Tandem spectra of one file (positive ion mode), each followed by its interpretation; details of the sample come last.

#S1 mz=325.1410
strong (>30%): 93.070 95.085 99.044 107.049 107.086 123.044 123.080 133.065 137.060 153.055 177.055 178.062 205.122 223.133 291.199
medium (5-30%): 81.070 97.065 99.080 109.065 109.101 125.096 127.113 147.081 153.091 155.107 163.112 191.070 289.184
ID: Small ions: 109.101 C8H13+, 107.086 C8H11+, 95.085 C7H11+, 93.070 C7H9+, 81.070 C6H9+. Ranked ion formulas (unconfirmed): C13H26O7P+, score 0.26; C20H21O4+, score 0.24. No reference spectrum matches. Retention 3.6 min.

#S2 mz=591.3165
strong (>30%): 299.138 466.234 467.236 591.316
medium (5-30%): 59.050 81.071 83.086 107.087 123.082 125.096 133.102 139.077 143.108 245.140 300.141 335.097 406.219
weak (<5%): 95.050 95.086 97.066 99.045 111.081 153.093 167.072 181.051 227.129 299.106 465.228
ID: Small ions: 143.108 C8H15O2+, 107.087 C8H11+, 83.086 C6H11+, 81.071 C6H9+, 59.050 C3H7O+. No formula scored well. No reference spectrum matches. Retention 3.7 min.

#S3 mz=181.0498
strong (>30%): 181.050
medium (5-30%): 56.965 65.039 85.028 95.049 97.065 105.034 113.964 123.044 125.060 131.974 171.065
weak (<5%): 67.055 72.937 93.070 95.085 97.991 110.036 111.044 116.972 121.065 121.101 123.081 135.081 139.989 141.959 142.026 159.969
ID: Ion formula C9H9O4+; adduct and structure open. Retention 3.7 min.

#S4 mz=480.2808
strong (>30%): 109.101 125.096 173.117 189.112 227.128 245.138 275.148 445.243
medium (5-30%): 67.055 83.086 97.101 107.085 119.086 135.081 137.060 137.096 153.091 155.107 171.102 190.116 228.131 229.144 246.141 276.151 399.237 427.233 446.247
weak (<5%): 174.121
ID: Best ion formula, uncertain: C22H42NO10+. Retention 3.7 min.
Annotated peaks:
  445.243: C22H37O9+ (loss of H2O + NH3)
  427.233: C22H35O8+ (loss of 2 H2O + NH3)
  399.237: C21H35O7+ (loss of CH7NO3)
  275.148: C13H23O6+
  245.138: C12H21O5+
  229.144: C12H21O4+
  227.128: C12H19O4+
  189.112: C9H17O4+
  173.117: C9H17O3+
  171.102: C9H15O3+
  155.107: C9H15O2+
  153.091: C9H13O2+
  137.096: C9H13O+
  137.060: C8H9O2+
  135.081: C9H11O+
  119.086: C9H11+
  109.101: C8H13+
  107.085: C8H11+
  97.101: C7H13+
  83.086: C6H11+
  67.055: C5H7+

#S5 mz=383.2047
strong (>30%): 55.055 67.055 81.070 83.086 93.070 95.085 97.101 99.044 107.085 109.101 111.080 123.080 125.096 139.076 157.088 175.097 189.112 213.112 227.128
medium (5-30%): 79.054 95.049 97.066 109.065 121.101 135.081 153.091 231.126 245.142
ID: Small ions: 109.101 C8H13+, 107.085 C8H11+, 97.101 C7H13+, 97.066 C6H9O+, 95.085 C7H11+, 93.070 C7H9+, 83.086 C6H11+, 81.070 C6H9+, 79.054 C6H7+, 67.055 C5H7+, 55.055 C4H7+. Ranked ion formulas (unconfirmed): C20H31O7+, score 0.47. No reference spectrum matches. Retention 3.7 min.

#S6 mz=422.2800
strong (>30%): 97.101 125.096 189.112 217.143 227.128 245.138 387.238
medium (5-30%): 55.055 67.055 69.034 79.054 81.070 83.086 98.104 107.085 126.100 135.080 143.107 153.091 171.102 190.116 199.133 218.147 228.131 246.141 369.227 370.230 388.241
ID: Small ions: 107.085 C8H11+, 97.101 C7H13+, 83.086 C6H11+, 81.070 C6H9+, 79.054 C6H7+, 67.055 C5H7+, 55.055 C4H7+. No formula scored well. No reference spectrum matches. Retention 3.7 min.

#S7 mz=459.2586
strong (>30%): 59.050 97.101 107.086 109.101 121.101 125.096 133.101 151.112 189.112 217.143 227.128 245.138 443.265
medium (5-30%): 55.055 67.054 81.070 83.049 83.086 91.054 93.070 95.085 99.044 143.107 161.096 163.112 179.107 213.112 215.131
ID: Best ion formula, uncertain: C23H39O9+. This ion alone may not settle the call. Retention 3.8 min.
Annotated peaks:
  245.138: C12H21O5+
  227.128: C12H19O4+
  217.143: C11H21O4+
  213.112: C11H17O4+
  189.112: C9H17O4+
  179.107: C11H15O2+
  163.112: C11H15O+
  161.096: C11H13O+
  151.112: C10H15O+
  143.107: C8H15O2+
  133.101: C10H13+
  109.101: C8H13+
  107.086: C8H11+
  99.044: C5H7O2+
  97.101: C7H13+
  95.085: C7H11+
  93.070: C7H9+
  91.054: C7H7+
  83.086: C6H11+
  83.049: C5H7O+
  81.070: C6H9+
  67.054: C5H7+
  59.050: C3H7O+
  55.055: C4H7+

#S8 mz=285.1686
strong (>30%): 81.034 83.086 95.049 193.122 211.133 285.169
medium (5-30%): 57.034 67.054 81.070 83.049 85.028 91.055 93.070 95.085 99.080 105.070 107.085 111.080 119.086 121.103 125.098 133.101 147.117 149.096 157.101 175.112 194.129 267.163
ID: C15H25O5+; most likely C15H24O5 as [M+H]+. No structure assigned. Likely class: Fatty Acyls. Retention 3.8 min.
Annotated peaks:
  285.169: C15H25O5+ precursor
  211.133: C12H19O3+ (loss of C3H6O2)
  193.122: C12H17O2+ (loss of C3H8O3)
  175.112: C12H15O+ (loss of C3H10O4)
  157.101: C12H13+ (loss of C3H12O5)
  149.096: C10H13O+ (loss of C5H12O4)
  147.117: C11H15+ (loss of C4H10O5)
  133.101: C10H13+ (loss of C5H12O5)
  119.086: C9H11+ (loss of C6H14O5)
  111.080: C7H11O+ (loss of C8H14O4)
  107.085: C8H11+ (loss of C7H14O5)
  105.070: C8H9+ (loss of C7H16O5)
  99.080: C6H11O+ (loss of C9H14O4)
  95.085: C7H11+ (loss of C8H14O5)
  95.049: C6H7O+ (loss of C9H18O4)
  93.070: C7H9+ (loss of C8H16O5)
  91.055: C7H7+ (loss of C8H18O5)
  85.028: C4H5O2+
  83.086: C6H11+
  83.049: C5H7O+
  81.070: C6H9+
  81.034: C5H5O+
  67.054: C5H7+
  57.034: C3H5O+
Candidates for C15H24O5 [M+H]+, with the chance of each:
  O=C(CCCCCCCc1ccco1)OCC(O)CO (in silico) 11%
  CCC=CCC1C(=O)CCC1CC(=O)OCC(O)CO 10%
  other 79%

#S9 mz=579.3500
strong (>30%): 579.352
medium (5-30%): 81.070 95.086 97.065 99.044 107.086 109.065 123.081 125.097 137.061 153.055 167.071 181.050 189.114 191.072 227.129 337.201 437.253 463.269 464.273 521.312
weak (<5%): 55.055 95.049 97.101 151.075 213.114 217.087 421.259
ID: Small ions: 107.086 C8H11+, 97.101 C7H13+, 95.086 C7H11+, 81.070 C6H9+, 55.055 C4H7+. No formula scored well. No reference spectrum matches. Retention 3.8 min.

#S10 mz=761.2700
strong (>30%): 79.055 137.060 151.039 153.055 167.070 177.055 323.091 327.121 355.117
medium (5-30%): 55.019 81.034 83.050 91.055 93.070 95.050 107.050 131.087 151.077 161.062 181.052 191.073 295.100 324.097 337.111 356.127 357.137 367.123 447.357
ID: Small ions: 107.050 C7H7O+, 95.050 C6H7O+, 93.070 C7H9+, 91.055 C7H7+, 83.050 C5H7O+, 81.034 C5H5O+, 79.055 C6H7+, 55.019 C3H3O+. Commonly read as 91.055 (benzyl or tropylium), though other structures fit. No formula scored well. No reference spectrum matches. Retention 3.8 min.

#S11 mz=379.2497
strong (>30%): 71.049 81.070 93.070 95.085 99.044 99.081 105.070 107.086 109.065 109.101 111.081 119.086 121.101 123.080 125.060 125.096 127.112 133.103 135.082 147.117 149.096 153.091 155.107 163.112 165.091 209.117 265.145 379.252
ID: C22H35O5+; most likely C22H34O5 as [M+H]+. No structure assigned. Retention 3.8 min.
Annotated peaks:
  265.145: C15H21O4+ (loss of C7H14O)
  209.117: C12H17O3+ (loss of C10H18O2)
  165.091: C10H13O2+
  163.112: C11H15O+
  155.107: C9H15O2+
  153.091: C9H13O2+
  149.096: C10H13O+
  147.117: C11H15+
  127.112: C8H15O+
  125.060: C7H9O2+
  119.086: C9H11+
  111.081: C7H11O+
  109.101: C8H13+
  109.065: C7H9O+
  107.086: C8H11+
  105.070: C8H9+
  99.081: C6H11O+
  99.044: C5H7O2+
  95.085: C7H11+
  93.070: C7H9+
  81.070: C6H9+
  71.049: C4H7O+

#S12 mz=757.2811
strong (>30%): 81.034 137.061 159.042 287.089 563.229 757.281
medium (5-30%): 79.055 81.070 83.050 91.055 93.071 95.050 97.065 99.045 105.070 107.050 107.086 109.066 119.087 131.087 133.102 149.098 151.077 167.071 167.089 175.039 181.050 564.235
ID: Small ions: 133.102 C10H13+, 131.087 C10H11+, 109.066 C7H9O+, 107.086 C8H11+, 105.070 C8H9+, 95.050 C6H7O+, 93.071 C7H9+, 91.055 C7H7+, 83.050 C5H7O+, 81.070 C6H9+, 79.055 C6H7+. No formula scored well. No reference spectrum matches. Retention 3.9 min.

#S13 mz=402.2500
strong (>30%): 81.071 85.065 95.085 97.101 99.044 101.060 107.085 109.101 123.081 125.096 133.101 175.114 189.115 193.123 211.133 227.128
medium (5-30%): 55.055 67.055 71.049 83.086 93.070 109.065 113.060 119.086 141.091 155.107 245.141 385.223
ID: Best ion formula, uncertain: C20H36NO7+. This ion alone may not settle the call. Retention 3.9 min.
Annotated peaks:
  385.223: C20H33O7+ (loss of NH3)
  227.128: C12H19O4+ (loss of C8H17NO3)
  211.133: C12H19O3+ (loss of C8H17NO4)
  193.123: C12H17O2+
  155.107: C9H15O2+
  141.091: C8H13O2+
  133.101: C10H13+
  119.086: C9H11+
  113.060: C6H9O2+
  109.101: C8H13+
  109.065: C7H9O+
  107.085: C8H11+
  101.060: C5H9O2+
  99.044: C5H7O2+
  97.101: C7H13+
  95.085: C7H11+
  93.070: C7H9+
  85.065: C5H9O+
  83.086: C6H11+
  81.071: C6H9+
  71.049: C4H7O+
  67.055: C5H7+
  55.055: C4H7+

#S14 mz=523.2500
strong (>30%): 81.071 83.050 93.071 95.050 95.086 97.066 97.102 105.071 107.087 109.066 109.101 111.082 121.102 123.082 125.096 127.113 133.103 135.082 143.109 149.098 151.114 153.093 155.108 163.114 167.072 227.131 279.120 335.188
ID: Small ions: 111.082 C7H11O+, 109.101 C8H13+, 109.066 C7H9O+, 107.087 C8H11+, 105.071 C8H9+, 97.102 C7H13+, 97.066 C6H9O+, 95.086 C7H11+, 95.050 C6H7O+, 93.071 C7H9+, 83.050 C5H7O+, 81.071 C6H9+. No formula scored well. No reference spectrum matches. Retention 4.0 min.

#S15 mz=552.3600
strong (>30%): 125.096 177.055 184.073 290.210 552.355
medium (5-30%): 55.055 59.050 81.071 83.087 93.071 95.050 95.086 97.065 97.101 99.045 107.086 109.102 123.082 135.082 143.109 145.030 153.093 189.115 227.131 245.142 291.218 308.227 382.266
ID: Small ions: 109.102 C8H13+, 107.086 C8H11+, 99.045 C5H7O2+, 97.101 C7H13+, 95.086 C7H11+, 95.050 C6H7O+, 93.071 C7H9+, 83.087 C6H11+, 81.071 C6H9+, 59.050 C3H7O+, 55.055 C4H7+. No formula scored well. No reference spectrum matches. Retention 4.0 min.

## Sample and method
Source: Homo sapiens
Acquired on: Q Exactive
Preparation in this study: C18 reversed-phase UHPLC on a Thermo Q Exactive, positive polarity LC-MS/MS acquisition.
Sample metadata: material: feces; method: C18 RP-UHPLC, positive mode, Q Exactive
Data set: ONR HumanStudy
